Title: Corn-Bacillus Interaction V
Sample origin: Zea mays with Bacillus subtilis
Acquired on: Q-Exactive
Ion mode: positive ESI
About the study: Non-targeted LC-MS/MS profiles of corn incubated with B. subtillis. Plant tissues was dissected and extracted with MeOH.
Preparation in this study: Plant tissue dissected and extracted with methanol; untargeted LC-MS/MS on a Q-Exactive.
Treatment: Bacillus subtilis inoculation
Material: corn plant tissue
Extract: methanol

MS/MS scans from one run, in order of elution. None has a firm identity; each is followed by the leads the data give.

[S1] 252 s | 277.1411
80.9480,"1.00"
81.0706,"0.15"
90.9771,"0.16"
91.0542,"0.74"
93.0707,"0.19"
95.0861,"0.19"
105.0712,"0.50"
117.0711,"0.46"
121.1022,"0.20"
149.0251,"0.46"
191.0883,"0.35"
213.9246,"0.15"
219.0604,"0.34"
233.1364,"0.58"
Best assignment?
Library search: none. Formula: undetermined. By mass alone: 95.0861 C7H11+, 93.0707 C7H9+, 91.0542 C7H7+, 81.0706 C6H9+. Commonly read as 91.0542 (benzyl or tropylium), though other structures fit.

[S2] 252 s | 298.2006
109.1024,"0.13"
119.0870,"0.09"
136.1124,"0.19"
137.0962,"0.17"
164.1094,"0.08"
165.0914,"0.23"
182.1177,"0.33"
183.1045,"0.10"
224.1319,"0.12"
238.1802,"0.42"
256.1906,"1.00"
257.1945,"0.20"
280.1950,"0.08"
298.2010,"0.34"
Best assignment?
Tentative composition C16H28NO4+.
Fragment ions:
136.1124: C9H14N+
137.0962: C9H13O+
165.0914: C10H13O2+
182.1177: C10H16NO2+
183.1045: C13H13N+•
238.1802: C14H24NO2+ loss of C2H4O2
256.1906: C14H26NO3+ loss of C2H2O
298.2010: precursor

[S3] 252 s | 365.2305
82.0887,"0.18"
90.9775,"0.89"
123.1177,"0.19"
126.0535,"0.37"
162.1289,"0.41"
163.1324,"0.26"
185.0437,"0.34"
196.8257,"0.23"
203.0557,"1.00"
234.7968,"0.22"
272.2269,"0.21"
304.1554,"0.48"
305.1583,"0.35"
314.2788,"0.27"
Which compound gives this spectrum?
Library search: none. Formula: undetermined. By mass alone: 163.1324 C8H19O3+, 123.1177 C9H15+.

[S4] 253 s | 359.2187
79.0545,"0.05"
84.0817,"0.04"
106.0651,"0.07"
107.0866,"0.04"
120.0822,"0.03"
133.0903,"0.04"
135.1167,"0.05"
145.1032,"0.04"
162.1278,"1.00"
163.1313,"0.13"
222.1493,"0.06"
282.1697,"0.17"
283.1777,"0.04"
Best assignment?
Composition C20H32NaO4+; not identified further. This ion alone may not settle the call. Some main peaks are unassigned, so the spectrum may be mixed.

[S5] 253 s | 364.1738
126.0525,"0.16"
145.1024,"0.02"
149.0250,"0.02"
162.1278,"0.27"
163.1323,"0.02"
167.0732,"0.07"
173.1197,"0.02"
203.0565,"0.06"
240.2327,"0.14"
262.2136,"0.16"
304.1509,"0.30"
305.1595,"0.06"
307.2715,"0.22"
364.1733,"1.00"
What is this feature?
Tentative composition C17H27NNaO6+. A better scan would help confirm this.
Fragment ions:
126.0525: C4H9NNaO2+
162.1278: C11H16N+
167.0732: C12H9N+•
203.0565: C9H10NNaO3+•
304.1509: C15H23NNaO4+ loss of C2H4O2
305.1595: C15H24NNaO4+•
364.1733: precursor

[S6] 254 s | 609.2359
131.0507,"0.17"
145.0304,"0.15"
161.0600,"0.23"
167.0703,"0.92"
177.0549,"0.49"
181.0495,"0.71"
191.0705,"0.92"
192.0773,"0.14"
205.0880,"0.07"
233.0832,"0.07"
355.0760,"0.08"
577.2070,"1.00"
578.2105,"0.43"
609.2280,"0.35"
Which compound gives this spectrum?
Tentative composition C33H37O11+.
Fragment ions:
161.0600: C10H9O2+
167.0703: C9H11O3+
177.0549: C10H9O3+
181.0495: C9H9O4+
191.0705: C11H11O3+
192.0773: C11H12O3+•
577.2070: C32H33O10+ loss of CH4O
609.2280: precursor

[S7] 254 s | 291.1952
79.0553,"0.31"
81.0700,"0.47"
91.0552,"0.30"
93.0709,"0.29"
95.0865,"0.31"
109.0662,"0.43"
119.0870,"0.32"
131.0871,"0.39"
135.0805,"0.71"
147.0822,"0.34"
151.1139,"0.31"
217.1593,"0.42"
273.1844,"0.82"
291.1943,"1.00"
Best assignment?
Composition C18H27O3+; not identified further. A better scan would help confirm this.

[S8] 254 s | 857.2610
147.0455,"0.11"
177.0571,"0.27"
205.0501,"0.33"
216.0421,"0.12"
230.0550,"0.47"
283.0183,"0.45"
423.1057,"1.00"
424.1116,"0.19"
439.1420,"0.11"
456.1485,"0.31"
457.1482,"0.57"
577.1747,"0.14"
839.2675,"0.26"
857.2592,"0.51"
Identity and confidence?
Ion C43H46NaO17+, likely [M+Na]+ of C43H46O17; structure open. This ion alone may not settle the call.
Fragment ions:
205.0501: C11H9O4+
216.0421: C12H8O4+•
230.0550: C11H11NaO4+•
439.1420: C15H28NaO13+
857.2592: precursor

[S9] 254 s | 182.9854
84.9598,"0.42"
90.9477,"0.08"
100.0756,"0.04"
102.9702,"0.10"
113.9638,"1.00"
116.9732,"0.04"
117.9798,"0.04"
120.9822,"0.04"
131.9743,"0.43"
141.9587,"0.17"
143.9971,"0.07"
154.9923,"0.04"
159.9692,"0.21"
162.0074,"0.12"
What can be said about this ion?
Reads as inorganic or metal-containing ion.

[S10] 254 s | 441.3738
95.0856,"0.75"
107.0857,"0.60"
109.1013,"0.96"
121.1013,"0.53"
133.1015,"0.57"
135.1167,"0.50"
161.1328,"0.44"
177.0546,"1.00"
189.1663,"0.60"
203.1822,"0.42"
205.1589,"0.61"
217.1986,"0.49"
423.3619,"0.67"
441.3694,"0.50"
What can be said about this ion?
Composition C30H49O2+; not identified further.

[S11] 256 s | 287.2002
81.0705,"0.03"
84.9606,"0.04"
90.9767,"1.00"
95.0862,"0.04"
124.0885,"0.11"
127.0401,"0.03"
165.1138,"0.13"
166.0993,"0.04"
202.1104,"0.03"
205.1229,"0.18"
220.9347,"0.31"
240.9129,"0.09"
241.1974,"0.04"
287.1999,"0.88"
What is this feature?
Composition C19H27O2+; not identified further. A better scan would help confirm this. Some main peaks are unassigned, so the spectrum may be mixed.

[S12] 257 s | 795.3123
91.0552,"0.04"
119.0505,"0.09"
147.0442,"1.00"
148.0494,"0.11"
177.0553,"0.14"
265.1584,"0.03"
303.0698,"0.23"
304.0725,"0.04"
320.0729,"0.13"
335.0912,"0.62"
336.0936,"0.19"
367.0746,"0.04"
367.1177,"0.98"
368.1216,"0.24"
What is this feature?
Tentative composition C44H47N2O12+.
Fragment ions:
147.0442: C9H7O2+
177.0553: C10H9O3+
303.0698: C12H15O9+
320.0729: C12H16O10+•
335.0912: C20H15O5+
367.1177: C21H19O6+

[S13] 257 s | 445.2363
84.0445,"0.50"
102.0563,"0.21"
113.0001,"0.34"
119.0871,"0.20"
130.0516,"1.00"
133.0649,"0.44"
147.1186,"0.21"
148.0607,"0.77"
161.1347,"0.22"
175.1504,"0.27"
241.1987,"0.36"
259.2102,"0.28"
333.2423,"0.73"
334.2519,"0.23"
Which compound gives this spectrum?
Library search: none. Formula: undetermined. By mass alone: 84.0445 C4H6NO+. Commonly read as 84.0445 (glutamate or glutamine fragment), though other structures fit.

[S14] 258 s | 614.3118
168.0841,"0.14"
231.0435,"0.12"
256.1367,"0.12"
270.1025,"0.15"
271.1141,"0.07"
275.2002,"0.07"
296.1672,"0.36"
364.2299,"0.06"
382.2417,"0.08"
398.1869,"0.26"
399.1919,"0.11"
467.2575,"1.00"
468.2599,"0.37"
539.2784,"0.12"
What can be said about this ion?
Ion C29H48N3O9S+, likely [M+H]+ of C29H47N3O9S; structure open. Likely class: Carboxylic acids and derivatives. This ion alone may not settle the call.
Fragment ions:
168.0841: C9H14NS+
256.1367: C13H22NO2S+
270.1025: C18H12N3+
275.2002: C18H27O2+
296.1672: C16H26NO2S+
364.2299: C21H34NO2S+
467.2575: C24H39N2O5S+
539.2784: C27H43N2O7S+ loss of C2H5NO2

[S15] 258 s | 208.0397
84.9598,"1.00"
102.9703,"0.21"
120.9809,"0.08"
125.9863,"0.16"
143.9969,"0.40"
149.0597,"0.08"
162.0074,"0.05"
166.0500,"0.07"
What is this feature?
Reads as calcium adduct ion (CaC7H10N3O2+).

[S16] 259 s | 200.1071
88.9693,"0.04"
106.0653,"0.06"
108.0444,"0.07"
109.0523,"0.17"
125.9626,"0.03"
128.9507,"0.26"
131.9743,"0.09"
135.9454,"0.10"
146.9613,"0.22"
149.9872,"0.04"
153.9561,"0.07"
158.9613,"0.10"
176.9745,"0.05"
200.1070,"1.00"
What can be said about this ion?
Ion C13H14NO+, likely [M+H]+ of C13H13NO; structure open.

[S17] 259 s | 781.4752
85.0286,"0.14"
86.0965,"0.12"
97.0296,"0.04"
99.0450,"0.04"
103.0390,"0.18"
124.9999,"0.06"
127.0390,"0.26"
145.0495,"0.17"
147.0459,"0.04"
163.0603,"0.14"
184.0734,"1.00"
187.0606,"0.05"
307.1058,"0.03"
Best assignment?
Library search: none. Formula: undetermined. By mass alone: 103.0390 C4H7O3+, 86.0965 C5H12N+, 85.0286 C4H5O2+.

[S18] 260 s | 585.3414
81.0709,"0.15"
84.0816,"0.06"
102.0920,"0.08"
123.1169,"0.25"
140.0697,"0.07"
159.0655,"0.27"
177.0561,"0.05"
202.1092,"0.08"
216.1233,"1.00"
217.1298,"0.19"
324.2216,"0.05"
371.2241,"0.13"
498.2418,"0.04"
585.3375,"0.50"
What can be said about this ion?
Tentative composition C29H49N2O10+.
Fragment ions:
81.0709: C6H9+
84.0816: C5H10N+
102.0920: C5H12NO+
123.1169: C9H15+
140.0697: C7H10NO2+
159.0655: C7H11O4+
216.1233: C10H18NO4+
585.3375: precursor

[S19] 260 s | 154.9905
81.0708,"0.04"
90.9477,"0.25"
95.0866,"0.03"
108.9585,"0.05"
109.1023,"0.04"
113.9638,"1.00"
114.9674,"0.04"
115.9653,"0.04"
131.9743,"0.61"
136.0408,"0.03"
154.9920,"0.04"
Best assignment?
Reads as inorganic or metal-containing ion.

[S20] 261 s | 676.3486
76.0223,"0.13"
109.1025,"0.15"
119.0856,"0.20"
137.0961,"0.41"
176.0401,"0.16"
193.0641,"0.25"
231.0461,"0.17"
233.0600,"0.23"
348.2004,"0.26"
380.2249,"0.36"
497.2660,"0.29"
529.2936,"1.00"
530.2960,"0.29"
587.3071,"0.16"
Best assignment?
Tentative composition C31H54N3O11S+.
Fragment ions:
76.0223: C2H6NS+
119.0856: C9H11+
137.0961: C9H13O+
176.0401: C9H8N2S+•
380.2249: C21H34NO3S+

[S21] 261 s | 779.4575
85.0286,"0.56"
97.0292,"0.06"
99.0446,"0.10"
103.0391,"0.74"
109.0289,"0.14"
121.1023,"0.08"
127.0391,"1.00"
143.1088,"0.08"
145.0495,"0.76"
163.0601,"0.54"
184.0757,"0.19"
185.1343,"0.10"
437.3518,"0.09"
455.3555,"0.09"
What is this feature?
Ion C42H67O13+, likely [M+H]+ of C42H66O13; structure open.
Fragment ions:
85.0286: C4H5O2+
97.0292: C5H5O2+
99.0446: C5H7O2+
103.0391: C4H7O3+
109.0289: C6H5O2+
127.0391: C6H7O3+
145.0495: C6H9O4+
163.0601: C6H11O5+

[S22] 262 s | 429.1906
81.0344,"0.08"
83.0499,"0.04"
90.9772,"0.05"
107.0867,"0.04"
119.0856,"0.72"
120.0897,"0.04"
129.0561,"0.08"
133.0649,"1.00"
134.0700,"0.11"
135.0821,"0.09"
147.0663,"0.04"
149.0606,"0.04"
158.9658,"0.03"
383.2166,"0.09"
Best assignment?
Tentative composition C24H29O7+. A better scan would help confirm this.
Fragment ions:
81.0344: C5H5O+
119.0856: C9H11+
133.0649: C9H9O+

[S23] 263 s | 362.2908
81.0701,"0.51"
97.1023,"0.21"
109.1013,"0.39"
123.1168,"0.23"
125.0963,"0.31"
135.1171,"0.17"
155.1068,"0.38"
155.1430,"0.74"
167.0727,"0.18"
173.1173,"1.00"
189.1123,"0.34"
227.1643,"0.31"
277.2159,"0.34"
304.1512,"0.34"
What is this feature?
A weak lead: FA 19:1;O3, C19H36O5, [M+NH4]+.
Fragment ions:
81.0701: C6H9+
109.1013: C8H13+
123.1168: C9H15+
125.0963: C8H13O+
135.1171: C10H15+
155.1068: C9H15O2+
155.1430: C10H19O+
173.1173: C9H17O3+
189.1123: C9H17O4+
277.2159: C18H29O2+ loss of CH11NO3

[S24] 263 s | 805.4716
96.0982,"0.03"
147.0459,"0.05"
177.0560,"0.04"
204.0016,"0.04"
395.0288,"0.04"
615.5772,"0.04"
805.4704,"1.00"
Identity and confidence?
Composition C42H70NaO13+; not identified further. This ion alone may not settle the call.

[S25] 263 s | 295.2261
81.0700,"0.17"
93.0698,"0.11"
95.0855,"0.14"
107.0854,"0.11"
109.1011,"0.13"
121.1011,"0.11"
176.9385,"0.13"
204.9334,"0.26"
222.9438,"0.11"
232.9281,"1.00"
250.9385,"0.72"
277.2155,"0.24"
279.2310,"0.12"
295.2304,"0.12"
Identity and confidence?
Tentative composition C18H31O3+. Some main peaks are unassigned, so the spectrum may be mixed.

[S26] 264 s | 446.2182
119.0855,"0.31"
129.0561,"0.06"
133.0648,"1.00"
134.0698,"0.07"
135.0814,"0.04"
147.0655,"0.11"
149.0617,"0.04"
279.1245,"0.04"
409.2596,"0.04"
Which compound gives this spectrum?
Tentative composition C24H32NO7+. This ion alone may not settle the call.
Fragment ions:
119.0855: C9H11+
133.0648: C9H9O+
147.0655: C6H11O4+
279.1245: C15H19O5+

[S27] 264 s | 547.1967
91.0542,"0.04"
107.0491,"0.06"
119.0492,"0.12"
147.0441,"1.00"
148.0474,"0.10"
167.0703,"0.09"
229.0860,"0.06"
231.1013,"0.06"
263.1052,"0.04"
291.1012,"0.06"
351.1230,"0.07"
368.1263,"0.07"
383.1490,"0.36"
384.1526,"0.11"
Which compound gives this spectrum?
Ion C31H31O9+, likely [M+H]+ of C31H30O9; structure open.
Fragment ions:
91.0542: C7H7+
107.0491: C7H7O+
119.0492: C8H7O+
147.0441: C9H7O2+
167.0703: C9H11O3+
229.0860: C14H13O3+
231.1013: C14H15O3+
263.1052: C18H15O2+
291.1012: C19H15O3+
351.1230: C21H19O5+
383.1490: C22H23O6+

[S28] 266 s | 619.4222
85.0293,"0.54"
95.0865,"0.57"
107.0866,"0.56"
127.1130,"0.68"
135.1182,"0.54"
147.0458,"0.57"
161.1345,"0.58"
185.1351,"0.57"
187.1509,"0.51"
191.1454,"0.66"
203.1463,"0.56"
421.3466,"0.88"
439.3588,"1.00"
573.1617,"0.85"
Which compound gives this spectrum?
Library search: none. Formula: undetermined. Mass differences fit C6H12O6 to 439.3588. By mass alone: 95.0865 C7H11+, 85.0293 C4H5O2+.

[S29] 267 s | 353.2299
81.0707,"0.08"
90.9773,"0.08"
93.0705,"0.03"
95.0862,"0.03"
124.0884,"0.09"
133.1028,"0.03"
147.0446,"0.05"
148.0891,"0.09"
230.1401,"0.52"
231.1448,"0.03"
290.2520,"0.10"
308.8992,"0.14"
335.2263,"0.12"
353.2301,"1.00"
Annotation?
Tentative composition C18H34NaO5+.
